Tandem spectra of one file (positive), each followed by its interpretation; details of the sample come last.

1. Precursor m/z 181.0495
Ion at 85.028, int. 666 [C4H5O2+ (loss of C5H4O2)]
Ion at 93.070, int. 503 [C7H9+ (loss of C2O4)]
Ion at 95.049, int. 1158 [C6H7O+ (loss of C3H2O3)]
Ion at 97.065, int. 438 [C6H9O+ (loss of C3O3)]
Ion at 99.044, int. 1066 [C5H7O2+ (loss of C4H2O2)]
Ion at 107.085, int. 337
Ion at 110.036, int. 552 [C6H6O2+•]
Ion at 111.044, int. 350 [C6H7O2+ (loss of C3H2O2)]
Ion at 111.080, int. 369
Ion at 121.065, int. 495
Ion at 123.080, int. 394
Ion at 125.060, int. 400 [C7H9O2+ (loss of C2O2)]
Ion at 135.080, int. 1706
Ion at 153.055, int. 368 [C8H9O3+ (loss of CO)]
Ion at 153.091, int. 433
Ion at 163.075, int. 1493
Ion at 171.065, int. 2063
Ion at 181.049, int. 9999 [C9H9O4+ (precursor)]
Result: The ion is C9H9O4+. Confidence 1.00. Retention time: 2.0 min.

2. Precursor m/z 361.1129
Ion at 77.946, int. 414
Ion at 123.044, int. 1017 [C7H7O2+]
Ion at 137.059, int. 565 [C8H9O2+]
Ion at 139.084, int. 3545
Ion at 181.049, int. 9999 [C9H9O4+ (loss of C6H12O6)]
Ion at 196.094, int. 565
Result: Ion formula probably C15H21O10+. Confidence 0.58. Retention time: 2.0 min.

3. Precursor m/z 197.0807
Ion at 83.049, int. 108
Ion at 95.049, int. 115
Ion at 110.036, int. 198
Ion at 111.044, int. 182
Ion at 125.060, int. 2247 [C7H9O2+ (loss of C3H4O2)]
Ion at 137.060, int. 221
Ion at 141.054, int. 139
Ion at 149.060, int. 233
Ion at 151.039, int. 9999 [C8H7O3+ (loss of C2H6O)]
Ion at 151.074, int. 434 [C9H11O2+ (loss of CH2O2)]
Ion at 151.111, int. 155
Ion at 179.070, int. 3222 [C10H11O3+ (loss of H2O)]
Ion at 182.057, int. 175
Ion at 197.081, int. 1146 [C10H13O4+ (precursor)]
Result: Tentatively beta-Hydroxypropiovanillone, COc1cc(C(=O)CCO)ccc1O (C10H12O4, [M+H]+). Likely class: Organooxygen compounds. Confidence 0.59. Retention time: 2.0 min.
Chance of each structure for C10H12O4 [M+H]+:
  beta-Hydroxypropiovanillone, COc1cc(C(=O)CCO)ccc1O 59%
  3-hydroxy-1-(3-hydroxy-4-methoxyphenyl)propan-1-one, COc1ccc(C(=O)CCO)cc1O 3%
  something else 38%

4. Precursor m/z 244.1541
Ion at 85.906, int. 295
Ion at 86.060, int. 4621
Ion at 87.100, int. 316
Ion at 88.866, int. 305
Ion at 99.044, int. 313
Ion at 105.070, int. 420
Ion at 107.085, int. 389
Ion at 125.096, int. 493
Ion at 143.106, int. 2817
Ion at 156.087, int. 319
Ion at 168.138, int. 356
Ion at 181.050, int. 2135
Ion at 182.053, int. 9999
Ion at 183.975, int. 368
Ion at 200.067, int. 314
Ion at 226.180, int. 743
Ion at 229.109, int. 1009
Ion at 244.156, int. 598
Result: The ion is C12H22NO4+. Another ion of the same compound would help confirm this. Some main peaks are unassigned, so the spectrum may be mixed. Retention time: 2.1 min.

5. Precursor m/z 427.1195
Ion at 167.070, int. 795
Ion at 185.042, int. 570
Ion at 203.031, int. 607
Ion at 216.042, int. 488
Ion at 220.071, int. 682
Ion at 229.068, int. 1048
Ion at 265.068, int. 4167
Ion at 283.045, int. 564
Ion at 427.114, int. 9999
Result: Tentative formulas, best first: C17H24NaO11+, score 0.38. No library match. Retention time: 2.1 min.

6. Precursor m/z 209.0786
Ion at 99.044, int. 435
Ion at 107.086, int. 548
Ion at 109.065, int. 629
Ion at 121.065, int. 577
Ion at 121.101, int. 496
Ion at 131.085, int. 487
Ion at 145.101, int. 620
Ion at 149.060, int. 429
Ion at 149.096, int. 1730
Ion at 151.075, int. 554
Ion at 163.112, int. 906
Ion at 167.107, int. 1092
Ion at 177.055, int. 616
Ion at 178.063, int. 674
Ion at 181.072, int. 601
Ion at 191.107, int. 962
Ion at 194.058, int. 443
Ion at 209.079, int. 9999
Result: By mass alone: 109.065 C7H9O+, 107.086 C8H11+, 99.044 C5H7O2+. Formula: undetermined. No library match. Retention time: 2.1 min.

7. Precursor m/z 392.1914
Ion at 79.054, int. 137
Ion at 85.028, int. 548 [C4H5O2+]
Ion at 107.049, int. 2351 [C7H7O+]
Ion at 127.039, int. 150
Ion at 135.081, int. 1323
Ion at 150.026, int. 151
Ion at 163.075, int. 5439 [C10H11O2+]
Ion at 167.070, int. 9999 [C9H11O3+]
Ion at 180.078, int. 147
Ion at 181.085, int. 249
Ion at 195.101, int. 5019 [C11H15O3+ (loss of C6H15NO6)]
Ion at 209.058, int. 137
Ion at 213.112, int. 9389 [C11H17O4+ (loss of C6H13NO5)]
Ion at 256.141, int. 163
Result: [M+NH4]+ of C17H26O9; a weak lead is Dihydrosyringin, COc1cc(CCCO)cc(OC)c1OC1OC(CO)C(O)C(O)C1O or something close to it. Likely class: Organooxygen compounds. Confidence 0.60. Retention time: 2.1 min.
Chance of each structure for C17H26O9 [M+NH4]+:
  Dihydrosyringin, COc1cc(CCCO)cc(OC)c1OC1OC(CO)C(O)C(O)C1O 60%
  something else 40%

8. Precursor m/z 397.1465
Ion at 185.042, int. 347 [C6H10NaO5+]
Ion at 189.052, int. 55
Ion at 219.063, int. 168 [C10H12NaO4+ (loss of C7H14O5)]
Ion at 234.086, int. 1527 [C11H15NaO4+•]
Ion at 235.094, int. 1302 [C11H16NaO4+ (loss of C6H10O5)]
Ion at 366.128, int. 91
Ion at 367.137, int. 108 [C16H24NaO8+ (loss of CH2O)]
Ion at 397.146, int. 9999 [C17H26NaO9+ (precursor)]
Result: [M+Na]+ of C17H26O9; a weak lead is Dihydrosyringin, COc1cc(CCCO)cc(OC)c1OC1OC(CO)C(O)C(O)C1O or something close to it. Likely class: Organooxygen compounds. Confidence 0.54. Retention time: 2.1 min.
Chance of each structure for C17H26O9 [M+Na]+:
  Dihydrosyringin, COc1cc(CCCO)cc(OC)c1OC1OC(CO)C(O)C(O)C1O 54%
  something else 46%

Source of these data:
Species named by the depositors: Homo sapiens
MS platform: Q Exactive
Sample: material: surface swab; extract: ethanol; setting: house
Dataset: Homechem LCMS data
Tags: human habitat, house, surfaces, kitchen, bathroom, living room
